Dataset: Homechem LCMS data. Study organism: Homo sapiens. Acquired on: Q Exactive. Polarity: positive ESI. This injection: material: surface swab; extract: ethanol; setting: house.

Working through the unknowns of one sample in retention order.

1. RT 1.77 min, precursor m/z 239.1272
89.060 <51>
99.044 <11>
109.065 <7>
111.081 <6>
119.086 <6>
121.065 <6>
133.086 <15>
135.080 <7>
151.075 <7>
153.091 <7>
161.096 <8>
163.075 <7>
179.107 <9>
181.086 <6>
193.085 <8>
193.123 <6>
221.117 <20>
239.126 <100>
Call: Precursor loses H2O to 221.117, C2H6O to 193.085. Ranked ion formulas (unconfirmed): C13H19O4+, score 0.88. Under C13H19O4+: main product ions: 221.117 C13H17O3+, 193.123 C12H17O2+, 193.085 C11H13O3+, 181.086 C10H13O3+, 179.107 C11H15O2+, 163.075 C10H11O2+, 161.096 C11H13O+, 153.091 C9H13O2+, 151.075 C9H11O2+, 135.080 C9H11O+, 133.086 C6H13O3+, 121.065 C8H9O+, 119.086 C9H11+, 111.081 C7H11O+, 109.065 C7H9O+, 99.044 C5H7O2+, 89.060 C4H9O2+. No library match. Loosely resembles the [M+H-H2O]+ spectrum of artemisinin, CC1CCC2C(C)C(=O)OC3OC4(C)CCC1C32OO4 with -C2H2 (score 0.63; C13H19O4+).

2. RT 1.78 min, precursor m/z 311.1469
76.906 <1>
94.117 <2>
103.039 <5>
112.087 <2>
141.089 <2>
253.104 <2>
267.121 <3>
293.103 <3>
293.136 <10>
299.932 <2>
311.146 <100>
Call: Tentative composition C14H24NaO6+. Estimated probability 0.87.
Peak formulas, by exact mass: 103.039 C4H7O3+ | 141.089 C6H14NaO2+ | 253.104 C11H18NaO5+ (loss of C3H6O) | 267.121 C12H20NaO5+ (loss of C2H4O) | 293.136 C14H22NaO5+ (loss of H2O) | 311.146 precursor

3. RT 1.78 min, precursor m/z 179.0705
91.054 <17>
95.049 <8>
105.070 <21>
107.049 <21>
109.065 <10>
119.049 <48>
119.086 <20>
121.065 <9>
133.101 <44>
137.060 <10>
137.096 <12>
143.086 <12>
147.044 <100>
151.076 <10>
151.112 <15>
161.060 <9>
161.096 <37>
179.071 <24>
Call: [M+H]+ of C10H10O3; a weak lead is Methyl 4-hydroxycinnamate, COC(=O)C=Cc1ccc(O)cc1 or something close to it. Estimated probability 0.54.
Structure candidates for C10H10O3 [M+H]+, most likely first: Methyl 4-hydroxycinnamate, COC(=O)C=Cc1ccc(O)cc1: 0.34 | Coniferyl aldehyde, COc1cc(C=CC=O)ccc1O: 0.07 | other: 0.59
Peak formulas, by exact mass: 91.054 C7H7+ (loss of C3H4O3) | 95.049 C6H7O+ (loss of C4H4O2) | 105.070 C8H9+ (loss of C2H2O3) | 107.049 C7H7O+ (loss of C3H4O2) | 109.065 C7H9O+ (loss of C3H2O2) | 119.049 C8H7O+ (loss of C2H4O2) | 121.065 C8H9O+ (loss of C2H2O2) | 137.060 C8H9O2+ (loss of C2H2O) | 147.044 C9H7O2+ (loss of CH4O) | 151.076 C9H11O2+ (loss of CO) | 161.060 C10H9O2+ (loss of H2O) | 179.071 precursor

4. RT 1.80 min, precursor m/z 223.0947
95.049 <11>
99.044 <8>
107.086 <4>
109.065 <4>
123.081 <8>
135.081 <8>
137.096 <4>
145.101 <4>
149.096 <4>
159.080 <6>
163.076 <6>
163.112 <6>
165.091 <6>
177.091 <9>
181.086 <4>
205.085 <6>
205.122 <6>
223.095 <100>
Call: C10H16NaO4+; most likely C10H16O4 as [M+Na]+. No structure assigned. Estimated probability 0.74.
Peak formulas, by exact mass: 95.049 C6H7O+ | 99.044 C5H7O2+ | 107.086 C8H11+ | 109.065 C7H9O+ | 123.081 C8H11O+ | 135.081 C9H11O+ (loss of CH5NaO3) | 137.096 C9H13O+ (loss of CH3NaO3) | 149.096 C10H13O+ (loss of H3NaO3) | 163.076 C10H11O2+ (loss of H5NaO2) | 165.091 C10H13O2+ (loss of H3NaO2) | 181.086 C10H13O3+ (loss of H3NaO) | 223.095 precursor

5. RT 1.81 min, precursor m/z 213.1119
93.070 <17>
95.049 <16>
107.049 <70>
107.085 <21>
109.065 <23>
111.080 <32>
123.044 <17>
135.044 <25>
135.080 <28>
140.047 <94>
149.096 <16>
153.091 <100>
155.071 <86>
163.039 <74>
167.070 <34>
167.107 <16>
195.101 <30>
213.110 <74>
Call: Precursor loses H2O to 195.101, C2H6O to 167.070, C2H4O2 to 153.091, CH2O2 + H2O to 149.096. Ranked ion formulas (unconfirmed): C11H17O4+, score 0.90. Under C11H17O4+: main product ions: 195.101 C11H15O3+, 167.107 C10H15O2+, 167.070 C9H11O3+, 155.071 C8H11O3+, 153.091 C9H13O2+, 149.096 C10H13O+, 135.080 C9H11O+, 135.044 C8H7O2+, 123.044 C7H7O2+, 111.080 C7H11O+, 109.065 C7H9O+, 107.085 C8H11+, 107.049 C7H7O+, 95.049 C6H7O+, 93.070 C7H9+. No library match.

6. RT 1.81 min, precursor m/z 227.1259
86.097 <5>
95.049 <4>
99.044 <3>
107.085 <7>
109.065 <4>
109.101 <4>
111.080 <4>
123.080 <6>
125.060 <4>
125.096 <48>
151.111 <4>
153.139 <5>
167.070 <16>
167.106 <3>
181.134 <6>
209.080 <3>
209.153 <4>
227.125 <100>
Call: By mass alone: 153.139 C9H17N2+, 125.096 C8H13O+, 125.060 C7H9O2+, 123.080 C8H11O+, 109.101 C8H13+, 107.085 C8H11+, 99.044 C5H7O2+, 86.097 C5H12N+. No formula scored well. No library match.

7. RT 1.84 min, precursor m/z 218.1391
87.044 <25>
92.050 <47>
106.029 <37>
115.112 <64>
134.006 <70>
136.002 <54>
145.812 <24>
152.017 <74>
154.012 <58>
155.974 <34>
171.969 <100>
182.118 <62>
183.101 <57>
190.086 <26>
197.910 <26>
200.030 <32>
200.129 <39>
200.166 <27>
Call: Tentative composition C10H20NO4+.

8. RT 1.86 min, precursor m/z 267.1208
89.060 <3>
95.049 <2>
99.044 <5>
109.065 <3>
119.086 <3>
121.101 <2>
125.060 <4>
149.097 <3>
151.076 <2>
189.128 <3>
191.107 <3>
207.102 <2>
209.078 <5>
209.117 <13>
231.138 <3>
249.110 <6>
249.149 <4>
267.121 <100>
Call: C12H20NaO5+; most likely C12H20O5 as [M+Na]+. No structure assigned. Estimated probability 0.74.
Peak formulas, by exact mass: 89.060 C4H9O2+ | 95.049 C6H7O+ | 99.044 C5H7O2+ | 109.065 C7H9O+ | 119.086 C9H11+ | 121.101 C9H13+ | 125.060 C7H9O2+ | 149.097 C10H13O+ | 151.076 C9H11O2+ | 191.107 C12H15O2+ (loss of H5NaO3) | 207.102 C12H15O3+ (loss of H5NaO2) | 209.078 C9H14NaO4+ (loss of C3H6O) | 209.117 C12H17O3+ (loss of H3NaO2) | 249.110 C12H18NaO4+ (loss of H2O) | 267.121 precursor

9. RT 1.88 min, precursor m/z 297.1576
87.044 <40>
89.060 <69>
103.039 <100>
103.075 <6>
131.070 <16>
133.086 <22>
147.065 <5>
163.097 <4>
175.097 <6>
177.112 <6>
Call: Likely magnesium adduct ion: MgC17H23NO2+. Estimated probability 0.78.

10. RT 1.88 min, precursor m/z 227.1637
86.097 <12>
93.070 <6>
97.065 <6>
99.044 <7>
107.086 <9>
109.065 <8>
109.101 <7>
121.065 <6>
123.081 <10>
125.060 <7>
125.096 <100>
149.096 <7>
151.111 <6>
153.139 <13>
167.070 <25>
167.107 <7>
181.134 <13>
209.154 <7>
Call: By mass alone: 153.139 C9H17N2+, 125.096 C8H13O+, 125.060 C7H9O2+, 123.081 C8H11O+, 109.101 C8H13+, 109.065 C7H9O+, 107.086 C8H11+, 93.070 C7H9+. No formula scored well. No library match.

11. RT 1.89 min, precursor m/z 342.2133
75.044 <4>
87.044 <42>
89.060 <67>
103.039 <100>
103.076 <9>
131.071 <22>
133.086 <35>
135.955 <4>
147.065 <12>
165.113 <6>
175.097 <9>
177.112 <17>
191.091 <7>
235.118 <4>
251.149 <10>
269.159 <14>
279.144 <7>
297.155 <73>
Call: [M+NH4]+ of C14H28O8; a weak lead is CCOC(=O)COCCOCCOCCOCCOCCO or something close to it. Estimated probability 0.51.
Structure candidates for C14H28O8 [M+NH4]+, most likely first: CCOC(=O)COCCOCCOCCOCCOCCO: 0.42 | other: 0.58
Peak formulas, by exact mass: 87.044 C4H7O2+ | 89.060 C4H9O2+ | 103.039 C4H7O3+ | 103.076 C5H11O2+ | 131.071 C6H11O3+ | 133.086 C6H13O3+ | 147.065 C6H11O4+ | 165.113 C7H17O4+ | 175.097 C8H15O4+ | 177.112 C8H17O4+ | 251.149 C11H23O6+ (loss of C3H9NO2) | 269.159 C11H25O7+ (loss of C3H7NO) | 279.144 C12H23O7+ (loss of C2H9NO) | 297.155 C12H25O8+ (loss of C2H7N)

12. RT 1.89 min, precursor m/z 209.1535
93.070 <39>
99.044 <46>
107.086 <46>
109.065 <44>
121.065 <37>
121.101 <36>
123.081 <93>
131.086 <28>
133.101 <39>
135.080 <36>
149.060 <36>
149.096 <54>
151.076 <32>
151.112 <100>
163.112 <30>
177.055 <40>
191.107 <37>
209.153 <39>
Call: C13H21O2+; most likely C13H20O2 as [M+H]+. No structure assigned. Estimated probability 0.76.
Peak formulas, by exact mass: 93.070 C7H9+ | 99.044 C5H7O2+ | 107.086 C8H11+ | 109.065 C7H9O+ | 121.065 C8H9O+ (loss of C5H12O) | 121.101 C9H13+ (loss of C4H8O2) | 123.081 C8H11O+ (loss of C5H10O) | 131.086 C10H11+ (loss of C3H10O2) | 133.101 C10H13+ (loss of C3H8O2) | 135.080 C9H11O+ (loss of C4H10O) | 149.096 C10H13O+ (loss of C3H8O) | 151.076 C9H11O2+ (loss of C4H10) | 151.112 C10H15O+ (loss of C3H6O) | 163.112 C11H15O+ (loss of C2H6O) | 209.153 precursor

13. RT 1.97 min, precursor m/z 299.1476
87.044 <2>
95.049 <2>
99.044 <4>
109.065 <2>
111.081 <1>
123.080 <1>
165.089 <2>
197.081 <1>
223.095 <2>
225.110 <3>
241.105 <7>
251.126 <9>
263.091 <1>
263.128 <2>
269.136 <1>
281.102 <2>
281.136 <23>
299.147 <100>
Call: C13H24NaO6+; most likely C13H24O6 as [M+Na]+. No structure assigned. Estimated probability 0.87.
Peak formulas, by exact mass: 87.044 C4H7O2+ | 95.049 C6H7O+ | 99.044 C5H7O2+ | 109.065 C7H9O+ | 111.081 C7H11O+ | 123.080 C8H11O+ | 165.089 C8H14NaO2+ | 197.081 C10H13O4+ | 223.095 C10H16NaO4+ (loss of C3H8O2) | 225.110 C10H18NaO4+ (loss of C3H6O2) | 241.105 C10H18NaO5+ (loss of C3H6O) | 251.126 C12H20NaO4+ (loss of CH4O2) | 269.136 C12H22NaO5+ (loss of CH2O) | 281.136 C13H22NaO5+ (loss of H2O) | 299.147 precursor

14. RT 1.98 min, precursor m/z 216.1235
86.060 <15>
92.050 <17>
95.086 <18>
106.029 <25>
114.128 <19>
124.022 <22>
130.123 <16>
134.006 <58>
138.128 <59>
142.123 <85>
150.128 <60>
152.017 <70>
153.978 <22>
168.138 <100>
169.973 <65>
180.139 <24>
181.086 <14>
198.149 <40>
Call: Composition C10H18NO4+; not identified further.

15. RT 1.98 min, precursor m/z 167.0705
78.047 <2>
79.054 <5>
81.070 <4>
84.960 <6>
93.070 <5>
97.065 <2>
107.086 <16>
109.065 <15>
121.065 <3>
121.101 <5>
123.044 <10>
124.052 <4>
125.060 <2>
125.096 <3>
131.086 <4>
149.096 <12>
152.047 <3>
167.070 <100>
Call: C9H11O3+; most likely C9H10O3 as [M+H]+. No structure assigned. Estimated probability 0.85.
Peak formulas, by exact mass: 78.047 C6H6+• | 79.054 C6H7+ (loss of C3H4O3) | 81.070 C6H9+ (loss of C3H2O3) | 93.070 C7H9+ (loss of C2H2O3) | 97.065 C6H9O+ (loss of C3H2O2) | 109.065 C7H9O+ (loss of C2H2O2) | 121.065 C8H9O+ (loss of CH2O2) | 123.044 C7H7O2+ (loss of C2H4O) | 124.052 C7H8O2+• | 125.060 C7H9O2+ (loss of C2H2O) | 152.047 C8H8O3+• | 167.070 precursor

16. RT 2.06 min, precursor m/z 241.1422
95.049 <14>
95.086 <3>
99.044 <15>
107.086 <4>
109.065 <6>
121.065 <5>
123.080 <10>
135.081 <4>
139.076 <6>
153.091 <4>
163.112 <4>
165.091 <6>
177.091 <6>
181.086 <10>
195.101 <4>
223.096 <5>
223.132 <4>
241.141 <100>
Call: Precursor loses H2O to 223.132, C2H6O to 195.101. By mass alone: 163.112 C11H15O+, 139.076 C8H11O2+, 135.081 C9H11O+, 123.080 C8H11O+, 121.065 C8H9O+, 109.065 C7H9O+, 107.086 C8H11+, 99.044 C5H7O2+, 95.086 C7H11+, 95.049 C6H7O+. No formula scored well. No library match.

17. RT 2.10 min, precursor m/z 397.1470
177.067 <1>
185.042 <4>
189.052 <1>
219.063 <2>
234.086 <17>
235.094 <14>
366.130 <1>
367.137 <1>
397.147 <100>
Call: [M+Na]+ of C17H26O9; a weak lead is Dihydrosyringin, COc1cc(CCCO)cc(OC)c1OC1OC(CO)C(O)C(O)C1O or something close to it. Class: Organooxygen compounds. Estimated probability 0.54.
Structure candidates for C17H26O9 [M+Na]+, most likely first: Dihydrosyringin, COc1cc(CCCO)cc(OC)c1OC1OC(CO)C(O)C(O)C1O: 0.54 | other: 0.46
Peak formulas, by exact mass: 185.042 C6H10NaO5+ | 219.063 C10H12NaO4+ | 234.086 C11H15NaO4+• | 235.094 C11H16NaO4+ | 367.137 C16H24NaO8+ (loss of CH2O) | 397.147 precursor

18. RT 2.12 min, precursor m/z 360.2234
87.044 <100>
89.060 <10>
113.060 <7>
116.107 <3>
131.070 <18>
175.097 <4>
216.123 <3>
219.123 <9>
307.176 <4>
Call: Tentative composition C14H34NO9+. This ion alone may not settle the call. Estimated probability 0.72.
Peak formulas, by exact mass: 87.044 C4H7O2+ | 89.060 C4H9O2+ | 113.060 C6H9O2+ | 131.070 C6H11O3+

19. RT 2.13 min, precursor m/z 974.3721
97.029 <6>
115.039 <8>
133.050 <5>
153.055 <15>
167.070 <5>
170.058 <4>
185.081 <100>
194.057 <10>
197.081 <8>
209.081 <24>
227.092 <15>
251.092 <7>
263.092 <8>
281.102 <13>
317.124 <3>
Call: Tentative composition C40H64NO26+. Estimated probability 0.67.
Peak formulas, by exact mass: 97.029 C5H5O2+ | 115.039 C5H7O3+ | 133.050 C5H9O4+ | 153.055 C8H9O3+ | 167.070 C9H11O3+ | 185.081 C9H13O4+ | 194.057 C10H10O4+• | 197.081 C10H13O4+ | 209.081 C11H13O4+ | 227.092 C11H15O5+ | 251.092 C13H15O5+ | 263.092 C14H15O5+ | 281.102 C14H17O6+

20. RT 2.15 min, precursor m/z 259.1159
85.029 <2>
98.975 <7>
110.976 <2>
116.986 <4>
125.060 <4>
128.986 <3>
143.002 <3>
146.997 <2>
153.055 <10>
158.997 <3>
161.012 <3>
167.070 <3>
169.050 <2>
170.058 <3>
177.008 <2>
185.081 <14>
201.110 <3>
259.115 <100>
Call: By mass alone: 153.055 C8H9O3+, 125.060 C7H9O2+, 85.029 C4H5O2+. No formula scored well. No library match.

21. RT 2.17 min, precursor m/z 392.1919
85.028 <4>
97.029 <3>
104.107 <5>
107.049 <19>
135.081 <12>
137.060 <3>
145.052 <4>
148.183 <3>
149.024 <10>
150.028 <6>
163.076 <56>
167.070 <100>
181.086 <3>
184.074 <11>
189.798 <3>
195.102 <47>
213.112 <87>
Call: [M+NH4]+ of C17H26O9; a weak lead is Dihydrosyringin, COc1cc(CCCO)cc(OC)c1OC1OC(CO)C(O)C(O)C1O or something close to it. Class: Organooxygen compounds. Estimated probability 0.61.
Structure candidates for C17H26O9 [M+NH4]+, most likely first: Dihydrosyringin, COc1cc(CCCO)cc(OC)c1OC1OC(CO)C(O)C(O)C1O: 0.61 | other: 0.39
Peak formulas, by exact mass: 107.049 C7H7O+ | 135.081 C9H11O+ | 149.024 C8H5O3+ | 163.076 C10H11O2+ | 167.070 C9H11O3+ | 184.074 C9H12O4+• | 195.102 C11H15O3+ | 213.112 C11H17O4+

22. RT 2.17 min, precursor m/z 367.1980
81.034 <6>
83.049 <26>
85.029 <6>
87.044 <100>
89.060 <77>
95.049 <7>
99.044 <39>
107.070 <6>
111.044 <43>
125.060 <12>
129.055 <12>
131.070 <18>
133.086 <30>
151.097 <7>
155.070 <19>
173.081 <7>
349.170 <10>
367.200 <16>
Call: C16H31O9+; most likely C16H30O9 as [M+H]+. No structure assigned. Estimated probability 0.75.
Structure candidates for C16H30O9 [M+H]+, most likely first: OCCOCCOCCOC=COC=COCCOCCOCCO: 0.40 | OCCOCCOCCOC1COC2C(OCCOCCO)COC12 (in silico): 0.06 | other: 0.54
Peak formulas, by exact mass: 81.034 C5H5O+ | 83.049 C5H7O+ | 85.029 C4H5O2+ | 87.044 C4H7O2+ | 89.060 C4H9O2+ | 95.049 C6H7O+ | 99.044 C5H7O2+ | 107.070 C4H11O3+ | 111.044 C6H7O2+ | 125.060 C7H9O2+ | 129.055 C6H9O3+ | 131.070 C6H11O3+ | 133.086 C6H13O3+ | 151.097 C6H15O4+ | 155.070 C8H11O3+ | 173.081 C8H13O4+ | 367.200 precursor

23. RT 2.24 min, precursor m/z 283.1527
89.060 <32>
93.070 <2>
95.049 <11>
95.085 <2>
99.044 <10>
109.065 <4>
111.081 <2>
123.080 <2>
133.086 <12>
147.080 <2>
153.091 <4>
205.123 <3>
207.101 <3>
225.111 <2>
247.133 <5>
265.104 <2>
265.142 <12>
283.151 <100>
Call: C13H24NaO5+; most likely C13H24O5 as [M+Na]+. No structure assigned. This scan alone may not settle the call. Estimated probability 0.82.
Peak formulas, by exact mass: 89.060 C4H9O2+ | 93.070 C7H9+ | 95.049 C6H7O+ | 95.085 C7H11+ | 99.044 C5H7O2+ | 109.065 C7H9O+ | 111.081 C7H11O+ | 123.080 C8H11O+ | 133.086 C6H13O3+ | 147.080 C10H11O+ | 153.091 C9H13O2+ | 205.123 C13H17O2+ (loss of H7NaO3) | 265.142 C13H22NaO4+ (loss of H2O) | 283.151 precursor

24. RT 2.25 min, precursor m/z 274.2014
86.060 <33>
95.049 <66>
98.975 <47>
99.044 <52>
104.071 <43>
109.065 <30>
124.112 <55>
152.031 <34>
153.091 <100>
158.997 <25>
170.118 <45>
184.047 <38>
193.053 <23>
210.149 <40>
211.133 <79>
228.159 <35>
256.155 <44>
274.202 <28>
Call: C14H28NO4+; most likely C14H27NO4 as [M+H]+. No structure assigned. This scan alone may not settle the call. Estimated probability 0.74.
Peak formulas, by exact mass: 86.060 C4H8NO+ | 95.049 C6H7O+ | 99.044 C5H7O2+ | 104.071 C4H10NO2+ | 109.065 C7H9O+ | 124.112 C8H14N+ | 170.118 C9H16NO2+ | 210.149 C12H20NO2+ (loss of C2H8O2) | 211.133 C12H19O3+ (loss of C2H9NO) | 228.159 C12H22NO3+ (loss of C2H6O) | 274.202 precursor

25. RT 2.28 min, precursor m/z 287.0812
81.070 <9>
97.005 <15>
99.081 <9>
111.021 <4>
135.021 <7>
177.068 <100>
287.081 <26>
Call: Likely CCC1(COP(C)(=O)OC)COP(C)(=O)OC1 (C9H20O6P2, [M+H]+). Class: Organooxygen compounds. Estimated probability 0.78.
Structure candidates for C9H20O6P2 [M+H]+, most likely first: CCC1(COP(C)(=O)OC)COP(C)(=O)OC1: 0.78 | other: 0.22
Peak formulas, by exact mass: 81.070 C6H9+ | 97.005 CH6O3P+ | 99.081 C6H11O+ | 111.021 C2H8O3P+ | 135.021 C4H8O3P+ | 177.068 C7H14O3P+ (piece *CC1(CC)COP(C)(=O)OC1) | 287.081 precursor
